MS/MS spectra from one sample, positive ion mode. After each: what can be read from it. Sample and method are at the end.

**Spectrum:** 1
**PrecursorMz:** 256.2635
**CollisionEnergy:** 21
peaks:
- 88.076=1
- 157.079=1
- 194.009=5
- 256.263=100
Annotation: The ion is C16H34NO+. Possibly formed in the source. It comes off at 18.5 min.

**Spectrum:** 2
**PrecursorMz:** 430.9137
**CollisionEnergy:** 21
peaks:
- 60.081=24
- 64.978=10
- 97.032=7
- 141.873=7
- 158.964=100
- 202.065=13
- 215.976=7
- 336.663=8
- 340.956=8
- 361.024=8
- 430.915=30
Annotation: Likely inorganic or metal-containing ion. A better scan would help confirm this. The spectrum may be mixed. It comes off at 18.5 min.

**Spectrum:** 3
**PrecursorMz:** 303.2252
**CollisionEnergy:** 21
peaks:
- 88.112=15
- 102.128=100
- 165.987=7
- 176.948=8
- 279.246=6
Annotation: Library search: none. Formula: undetermined. It comes off at 18.5 min.

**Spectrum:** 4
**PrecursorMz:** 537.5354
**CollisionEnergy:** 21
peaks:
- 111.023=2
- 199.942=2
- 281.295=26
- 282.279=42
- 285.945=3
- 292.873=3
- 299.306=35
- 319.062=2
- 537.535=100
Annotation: Likely N-[2-(hexadecanoylamino)ethyl]hexadecanamide, CCCCCCCCCCCCCCCC(=O)NCCNC(=O)CCCCCCCCCCCCCCC or a close isomer (C34H68N2O2, [M+H]+). Class: Fatty Acyls. It comes off at 18.5 min.
Ranked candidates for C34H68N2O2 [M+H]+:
  N-[2-(hexadecanoylamino)ethyl]hexadecanamide, CCCCCCCCCCCCCCCC(=O)NCCNC(=O)CCCCCCCCCCCCCCC 0.71
  2-hexyl-N-[2-(2-hexyldecanoylamino)ethyl]decanamide, CCCCCCCCC(CCCCCC)C(=O)NCCNC(=O)C(CCCCCC)CCCCCCCC 0.04
  other 0.25
Annotated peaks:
  537.535 precursor
  299.306 C18H39N2O+
  282.279 C18H36NO+
  281.295 C18H37N2+

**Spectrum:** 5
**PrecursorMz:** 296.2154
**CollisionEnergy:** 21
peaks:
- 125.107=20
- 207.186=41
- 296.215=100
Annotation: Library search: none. Tentative formulas, best first: C16H30N3S+ (score 0.86, explains 89%). If right, neutral C16H29N3S, [M+H]+. If C16H30N3S+: main product ions: 207.186 C13H23N2+, 125.107 C7H13N2+. It comes off at 18.5 min.

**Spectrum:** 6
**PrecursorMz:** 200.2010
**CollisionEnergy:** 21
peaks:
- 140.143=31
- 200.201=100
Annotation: Likely formula C12H25NO ([M+H]+, ion C12H26NO+). It comes off at 18.5 min.
Annotated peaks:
  200.201 precursor
  140.143 C9H18N+

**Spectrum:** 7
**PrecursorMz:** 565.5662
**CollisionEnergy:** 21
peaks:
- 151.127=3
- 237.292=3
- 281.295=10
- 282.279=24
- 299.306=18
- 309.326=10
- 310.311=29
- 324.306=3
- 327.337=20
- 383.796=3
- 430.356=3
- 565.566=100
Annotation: Likely N-[2-(hexadecanoylamino)ethyl]octadecanamide, CCCCCCCCCCCCCCCCCC(=O)NCCNC(=O)CCCCCCCCCCCCCCC or a close isomer (C36H72N2O2, [M+H]+). It comes off at 18.5 min.
Ranked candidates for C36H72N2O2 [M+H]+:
  N-[2-(hexadecanoylamino)ethyl]octadecanamide, CCCCCCCCCCCCCCCCCC(=O)NCCNC(=O)CCCCCCCCCCCCCCC 0.72
  other 0.28
Annotated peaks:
  565.566 precursor
  327.337 C20H43N2O+
  310.311 C20H40NO+
  309.326 C20H41N2+
  299.306 C18H39N2O+
  282.279 C18H36NO+
  281.295 C18H37N2+

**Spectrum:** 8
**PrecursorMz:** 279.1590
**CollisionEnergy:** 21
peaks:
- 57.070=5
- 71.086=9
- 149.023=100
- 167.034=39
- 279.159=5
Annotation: [M+H]+ of C16H22O4; best candidate, uncertain: MEHP, CCCCC(CC)COC(=O)c1ccccc1C(=O)O. Class: Benzene and substituted derivatives. It comes off at 18.5 min.
Ranked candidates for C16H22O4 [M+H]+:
  MEHP, CCCCC(CC)COC(=O)c1ccccc1C(=O)O 0.67
  Octyl hydrogen phthalate, CCCCCCCCOC(=O)c1ccccc1C(=O)O 0.04
  other 0.29
Annotated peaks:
  279.159 precursor
  167.034 C8H7O4+
  149.023 C8H5O3+
  71.086 C5H11+
  57.070 C4H9+

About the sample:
Species: Homo sapiens; human cytomegalovirus
Mass spectrometer: Thermo Orbitrap Exploris 240
Sample: dose: 100 ug/mL; strain: primary human foreskin fibroblasts (HFF); time: 72 hours post infection; method: positive mode, reversed phase C18; material: cultured primary fibroblast cells; treatment: HCMV infection with phosphonoacetic acid
Study: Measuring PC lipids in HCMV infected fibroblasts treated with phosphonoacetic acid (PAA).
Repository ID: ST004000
